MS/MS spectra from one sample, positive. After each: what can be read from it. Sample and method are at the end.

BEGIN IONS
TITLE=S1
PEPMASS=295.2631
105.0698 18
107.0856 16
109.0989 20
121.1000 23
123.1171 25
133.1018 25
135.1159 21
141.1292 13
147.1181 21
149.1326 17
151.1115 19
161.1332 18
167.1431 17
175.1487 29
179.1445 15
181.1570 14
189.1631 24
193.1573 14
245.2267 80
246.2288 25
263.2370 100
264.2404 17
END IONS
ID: C19H35O2+; most likely C19H34O2 as [M+H]+. No structure assigned. Likely class: Fatty Acyls. RT = 540 s.
Assigned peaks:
- 105.0698 C8H9+
- 107.0856 C8H11+
- 123.1171 C9H15+
- 133.1018 C10H13+
- 135.1159 C10H15+
- 149.1326 C11H17+
- 151.1115 C10H15O+
- 161.1332 C12H17+
- 167.1431 C11H19O+
- 245.2267 C18H29+ (CH6O2 lost)
- 263.2370 C18H31O+ (CH4O lost)

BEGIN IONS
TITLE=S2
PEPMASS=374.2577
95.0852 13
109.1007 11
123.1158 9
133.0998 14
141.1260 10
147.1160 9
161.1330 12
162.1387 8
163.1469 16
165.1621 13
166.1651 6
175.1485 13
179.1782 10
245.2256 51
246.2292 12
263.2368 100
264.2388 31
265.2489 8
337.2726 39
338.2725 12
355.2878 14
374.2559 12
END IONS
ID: Ion formula probably C25H32N3+. RT = 526 s

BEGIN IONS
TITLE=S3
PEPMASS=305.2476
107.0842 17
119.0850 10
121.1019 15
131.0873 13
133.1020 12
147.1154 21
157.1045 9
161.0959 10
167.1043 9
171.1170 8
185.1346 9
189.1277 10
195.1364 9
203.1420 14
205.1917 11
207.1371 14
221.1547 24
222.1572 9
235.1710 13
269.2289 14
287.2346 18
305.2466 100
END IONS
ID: Ion formula C20H33O2+; adduct and structure open. RT = 563 s

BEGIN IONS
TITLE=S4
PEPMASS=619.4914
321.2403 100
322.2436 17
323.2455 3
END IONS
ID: Ion formula probably C36H68NaO6+. RT = 507 s.
Assigned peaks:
- 321.2403 C18H34NaO3+

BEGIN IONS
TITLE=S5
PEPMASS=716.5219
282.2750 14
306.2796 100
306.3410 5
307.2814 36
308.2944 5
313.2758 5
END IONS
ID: [M+H]+ of C39H74NO8P; a weak lead is LNAPE 16:0/N-18:2, CCCCCC=CCC=CCCCCCCCC(=O)NCCOP(=O)(O)OCC(O)COC(=O)CCCCCCCCCCCCCCC or something close to it. RT = 530 s.
Structure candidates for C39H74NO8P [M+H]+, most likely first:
- LNAPE 16:0/N-18:2, CCCCCC=CCC=CCCCCCCCC(=O)NCCOP(=O)(O)OCC(O)COC(=O)CCCCCCCCCCCCCCC: 0.69
- CCCCCC=CCC=CCCCCCCCC(=O)NCCOP(=O)(O)OCC(COCCCCCCCCCCCCCC)OC(C)=O: 0.08
- CCCCCC=CCC=CCCCCCCCC(=O)NCCOP(=O)(O)OCC(COCCCCCCCCCCC(C)C)OC(=O)CC: 0.04
- something else: 0.19
Assigned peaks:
- 306.2796 C20H36NO+
- 308.2944 C20H38NO+

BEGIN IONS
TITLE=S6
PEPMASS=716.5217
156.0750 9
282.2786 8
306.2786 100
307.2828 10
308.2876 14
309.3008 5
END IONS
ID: [M+H]+ of C39H74NO8P; a weak lead is LNAPE 16:0/N-18:2, CCCCCC=CCC=CCCCCCCCC(=O)NCCOP(=O)(O)OCC(O)COC(=O)CCCCCCCCCCCCCCC or something close to it. Likely class: Glycerophospholipids. RT = 498 s.
Structure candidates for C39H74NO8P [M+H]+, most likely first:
- LNAPE 16:0/N-18:2, CCCCCC=CCC=CCCCCCCCC(=O)NCCOP(=O)(O)OCC(O)COC(=O)CCCCCCCCCCCCCCC: 0.68
- CCCCCC=CCC=CCCCCCCCC(=O)NCCOP(=O)(O)OCC(COCCCCCCCCCCCCCC)OC(C)=O: 0.08
- CCCCCC=CCC=CCCCCCCCC(=O)NCCOP(=O)(O)OCC(COCCCCCCCCCCC(C)C)OC(=O)CC: 0.04
- something else: 0.20
Assigned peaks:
- 282.2786 C18H36NO+
- 306.2786 C20H36NO+

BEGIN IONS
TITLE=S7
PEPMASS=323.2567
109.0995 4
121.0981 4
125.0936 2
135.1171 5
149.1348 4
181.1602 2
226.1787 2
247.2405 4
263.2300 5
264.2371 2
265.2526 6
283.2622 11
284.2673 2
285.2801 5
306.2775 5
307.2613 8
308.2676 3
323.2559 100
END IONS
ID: Ion formula C20H35O3+; adduct and structure open. This scan alone may not settle the call. RT = 488 s

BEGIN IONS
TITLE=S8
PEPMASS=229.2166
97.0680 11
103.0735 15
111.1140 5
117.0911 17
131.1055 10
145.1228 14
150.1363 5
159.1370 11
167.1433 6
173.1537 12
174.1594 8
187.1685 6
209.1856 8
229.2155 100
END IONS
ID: C14H29O2+; most likely C14H28O2 as [M+H]+. No structure assigned. RT = 535 s.
Structure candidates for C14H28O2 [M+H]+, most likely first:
- Dodecyl acetate, CCCCCCCCCCCCOC(C)=O: 0.09
- Ethyl dodecanoate, CCCCCCCCCCCC(=O)OCC: 0.08
- Myristic acid, CCCCCCCCCCCCCC(=O)O: 0.05
- something else: 0.78
Assigned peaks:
- 117.0911 C6H13O2+
- 145.1228 C8H17O2+ (C6H12 lost)
- 159.1370 C9H19O2+ (C5H10 lost)
- 167.1433 C11H19O+ (C3H10O lost)
- 173.1537 C10H21O2+ (C4H8 lost)
- 187.1685 C11H23O2+ (C3H6 lost)
- 229.2155 C14H29O2+ (precursor)

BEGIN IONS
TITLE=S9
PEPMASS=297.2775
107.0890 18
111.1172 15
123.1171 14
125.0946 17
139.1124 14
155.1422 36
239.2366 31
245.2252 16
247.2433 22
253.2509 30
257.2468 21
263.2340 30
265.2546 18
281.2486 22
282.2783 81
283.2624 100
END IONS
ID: Tentatively the lipid FA 18:1 methyl ester (C19H36O2, [M+H]+). RT = 511 s.
Assigned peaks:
- 111.1172 C8H15+
- 123.1171 C9H15+
- 139.1124 C9H15O+
- 155.1422 C10H19O+
- 239.2366 C16H31O+ (C3H6O lost)
- 245.2252 C18H29+ (CH8O2 lost)
- 247.2433 C18H31+ (CH6O2 lost)
- 257.2468 C16H33O2+ (C3H4 lost)
- 281.2486 C18H33O2+ (CH4 lost)
- 283.2624 C18H35O2+ (CH2 lost)

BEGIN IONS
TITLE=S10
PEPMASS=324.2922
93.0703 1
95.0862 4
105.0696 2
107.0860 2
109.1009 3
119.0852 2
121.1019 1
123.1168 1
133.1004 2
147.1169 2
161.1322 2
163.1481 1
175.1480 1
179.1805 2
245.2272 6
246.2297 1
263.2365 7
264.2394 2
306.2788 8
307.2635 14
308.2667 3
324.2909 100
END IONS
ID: C20H38NO2+; most likely C20H37NO2 as [M+H]+. No structure assigned. RT = 484 s.
Assigned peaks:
- 93.0703 C7H9+
- 95.0862 C7H11+
- 105.0696 C8H9+
- 107.0860 C8H11+
- 109.1009 C8H13+
- 119.0852 C9H11+
- 121.1019 C9H13+
- 123.1168 C9H15+
- 133.1004 C10H13+
- 147.1169 C11H15+
- 161.1322 C12H17+
- 163.1481 C12H19+
- 175.1480 C13H19+
- 245.2272 C18H29+ (C2H9NO2 lost)
- 263.2365 C18H31O+ (C2H7NO lost)
- 306.2788 C20H36NO+ (H2O lost)
- 307.2635 C20H35O2+ (NH3 lost)
- 324.2909 C20H38NO2+ (precursor)

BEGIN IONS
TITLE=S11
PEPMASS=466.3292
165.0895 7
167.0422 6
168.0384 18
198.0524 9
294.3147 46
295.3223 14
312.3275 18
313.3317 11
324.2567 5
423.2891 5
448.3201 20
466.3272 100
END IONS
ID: C23H49NO6P+; most likely C23H48NO6P as [M+H]+. No structure assigned. Likely class: Glycerophospholipids. RT = 488 s.
Assigned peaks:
- 198.0524 C5H13NO5P+
- 294.3147 C20H40N+
- 312.3275 C20H42NO+
- 423.2891 C21H44O6P+ (C2H5N lost)
- 448.3201 C23H47NO5P+ (H2O lost)
- 466.3272 C23H49NO6P+ (precursor)

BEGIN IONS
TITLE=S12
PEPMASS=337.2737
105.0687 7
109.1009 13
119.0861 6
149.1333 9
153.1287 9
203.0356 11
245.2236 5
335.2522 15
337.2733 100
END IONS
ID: Ion formula probably C21H37O3+. RT = 518 s

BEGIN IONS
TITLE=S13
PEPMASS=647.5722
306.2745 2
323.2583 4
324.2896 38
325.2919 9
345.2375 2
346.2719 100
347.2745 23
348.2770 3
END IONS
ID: Ion formula probably C40H75N2O4+. RT = 486 s.
Assigned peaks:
- 324.2896 C20H38NO2+
- 346.2719 C22H36NO2+

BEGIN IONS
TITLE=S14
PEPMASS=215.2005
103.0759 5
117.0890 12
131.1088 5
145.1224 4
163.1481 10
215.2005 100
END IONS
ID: C13H27O2+; most likely C13H26O2 as [M+H]+. No structure assigned. RT = 570 s.
Structure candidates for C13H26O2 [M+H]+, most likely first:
- Methyl laurate, CCCCCCCCCCCC(=O)OC: 0.32
- Decanal propyleneglycol acetal, CCCCCCCCCC1OCC(C)O1: 0.15
- Octyl 2-methylbutyrate, CCCCCCCCOC(=O)C(C)CC: 0.13
- heptyl 4-methylpentanoate, CCCCCCCOC(=O)CCC(C)C: 0.08
- something else: 0.32
Assigned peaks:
- 103.0759 C5H11O2+
- 145.1224 C8H17O2+ (C5H10 lost)
- 163.1481 C12H19+ (CH8O2 lost)
- 215.2005 C13H27O2+ (precursor)

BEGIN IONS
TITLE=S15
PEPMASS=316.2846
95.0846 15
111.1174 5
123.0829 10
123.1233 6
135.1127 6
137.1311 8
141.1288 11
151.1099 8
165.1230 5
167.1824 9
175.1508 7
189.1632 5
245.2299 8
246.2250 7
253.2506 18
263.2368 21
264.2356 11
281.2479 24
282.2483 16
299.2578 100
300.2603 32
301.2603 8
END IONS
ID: Ion formula probably C18H38NO3+. This ion alone may not settle the call. RT = 507 s.
Assigned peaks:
- 95.0846 C7H11+
- 111.1174 C8H15+
- 263.2368 C18H31O+ (2 H2O + NH3 lost)
- 281.2479 C18H33O2+ (H2O + NH3 lost)
- 299.2578 C18H35O3+ (NH3 lost)

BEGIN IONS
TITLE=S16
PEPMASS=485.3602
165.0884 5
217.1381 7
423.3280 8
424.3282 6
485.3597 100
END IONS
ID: Ion formula probably C29H50NaO4+. This ion alone may not settle the call. RT = 499 s

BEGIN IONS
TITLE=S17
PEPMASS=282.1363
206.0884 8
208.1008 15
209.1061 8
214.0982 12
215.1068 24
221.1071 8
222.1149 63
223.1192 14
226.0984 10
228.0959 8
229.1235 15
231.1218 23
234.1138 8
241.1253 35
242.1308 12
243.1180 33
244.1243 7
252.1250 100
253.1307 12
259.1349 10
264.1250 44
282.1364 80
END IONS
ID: Losses from the precursor: H2O to 264.1250, CH2O to 252.1250, C2H4O2 to 222.1149. Ranked ion formulas (unconfirmed): C13H21N3O2P+ (57% of fragment height). RT = 552 s

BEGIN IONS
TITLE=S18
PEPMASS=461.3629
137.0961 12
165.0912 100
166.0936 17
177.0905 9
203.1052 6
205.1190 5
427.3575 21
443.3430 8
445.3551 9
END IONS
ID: C29H49O4+; most likely C29H48O4 as [M+H]+. No structure assigned. RT = 498 s.
Structure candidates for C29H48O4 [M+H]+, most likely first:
- 13'-carboxy-alpha-tocopherol, Cc1c(C)c2c(c(C)c1O)CCC(C)(CCCC(C)CCCC(C)CCCC(C)C(=O)O)O2: 0.30
- Cc1c(C)c2c(c(C)c1O)CC1(OO1)C(C)(CCCC(C)CCCC(C)CCCC(C)C)O2: 0.03
- Cc1c(C)c2c(c(C)c1O)CCC(C)(CCCC(CCCC(C)CCCC(C)C)C(=O)O)O2 (in silico): 0.03
- something else: 0.64
Assigned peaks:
- 137.0961 C9H13O+
- 165.0912 C10H13O2+
- 177.0905 C11H13O2+

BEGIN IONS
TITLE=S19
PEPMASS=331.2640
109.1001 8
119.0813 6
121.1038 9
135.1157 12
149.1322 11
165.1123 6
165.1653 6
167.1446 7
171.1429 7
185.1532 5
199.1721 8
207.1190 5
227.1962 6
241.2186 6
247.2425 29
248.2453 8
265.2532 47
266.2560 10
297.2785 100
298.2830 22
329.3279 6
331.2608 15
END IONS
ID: Ion formula C22H35O2+; adduct and structure open. This scan alone may not settle the call. Some main peaks are unassigned, so the spectrum may be mixed. RT = 575 s

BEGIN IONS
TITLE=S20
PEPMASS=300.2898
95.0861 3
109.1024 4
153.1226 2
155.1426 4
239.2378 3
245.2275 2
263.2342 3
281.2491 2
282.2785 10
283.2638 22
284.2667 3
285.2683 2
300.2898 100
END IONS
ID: [M+H]+ of C18H37NO2; a weak lead is Palmitoylethanolamide, CCCCCCCCCCCCCCCC(=O)NCCO or something close to it. This scan alone may not settle the call. RT = 510 s.
Structure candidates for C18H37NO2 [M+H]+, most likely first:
- Palmitoylethanolamide, CCCCCCCCCCCCCCCC(=O)NCCO: 0.10
- something else: 0.90
Assigned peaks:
- 95.0861 C7H11+
- 155.1426 C10H19O+
- 239.2378 C16H31O+ (C2H7NO lost)
- 282.2785 C18H36NO+ (H2O lost)
- 283.2638 C18H35O2+ (NH3 lost)
- 300.2898 C18H38NO2+ (precursor)

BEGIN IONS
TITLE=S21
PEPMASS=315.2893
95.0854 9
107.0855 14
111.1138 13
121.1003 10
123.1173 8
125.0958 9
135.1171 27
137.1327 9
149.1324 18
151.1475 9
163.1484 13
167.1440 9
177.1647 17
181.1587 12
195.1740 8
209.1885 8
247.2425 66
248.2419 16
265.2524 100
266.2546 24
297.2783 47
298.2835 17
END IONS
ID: [M+H]+ of C19H38O3; a weak lead is methyl 11-hydroxyoctadecanoate, CCCCCCCC(O)CCCCCCCCCC(=O)OC or something close to it. RT = 574 s.
Structure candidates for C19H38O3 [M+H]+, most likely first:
- methyl 10-hydroxyoctadecanoate, CCCCCCCCC(O)CCCCCCCCC(=O)OC: 0.15
- methyl 11-hydroxyoctadecanoate, CCCCCCCC(O)CCCCCCCCCC(=O)OC: 0.11
- Methyl 12-hydroxyoctadecanoate, CCCCCCC(O)CCCCCCCCCCC(=O)OC: 0.09
- methyl 13-hydroxyoctadecanoate, CCCCCC(O)CCCCCCCCCCCC(=O)OC: 0.09
- methyl (9R)-9-hydroxyoctadecanoate, CCCCCCCCCC(O)CCCCCCCC(=O)OC: 0.09
- something else: 0.47
Assigned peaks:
- 95.0854 C7H11+
- 107.0855 C8H11+
- 121.1003 C9H13+
- 123.1173 C9H15+
- 125.0958 C8H13O+
- 135.1171 C10H15+
- 137.1327 C10H17+
- 149.1324 C11H17+
- 151.1475 C11H19+
- 163.1484 C12H19+
- 247.2425 C18H31+ (CH8O3 lost)
- 265.2524 C18H33O+ (CH6O2 lost)
- 297.2783 C19H37O2+ (H2O lost)

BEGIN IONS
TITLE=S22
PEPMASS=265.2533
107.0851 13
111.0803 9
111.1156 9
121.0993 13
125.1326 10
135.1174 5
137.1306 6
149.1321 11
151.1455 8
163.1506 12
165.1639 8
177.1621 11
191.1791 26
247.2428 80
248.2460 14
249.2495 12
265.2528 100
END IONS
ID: Ion formula C18H33O+; adduct and structure open. This scan alone may not settle the call. RT = 487 s.
Assigned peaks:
- 107.0851 C8H11+
- 111.0803 C7H11O+
- 125.1326 C9H17+
- 135.1174 C10H15+
- 149.1321 C11H17+
- 165.1639 C12H21+
- 191.1791 C14H23+ (C4H10O lost)
- 247.2428 C18H31+ (H2O lost)
- 265.2528 C18H33O+ (precursor)

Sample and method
Sample origin: Homo sapiens
Mass spectrometer: maXis
Study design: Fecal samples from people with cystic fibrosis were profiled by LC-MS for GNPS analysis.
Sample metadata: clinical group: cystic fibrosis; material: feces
Study: CF Fecal study
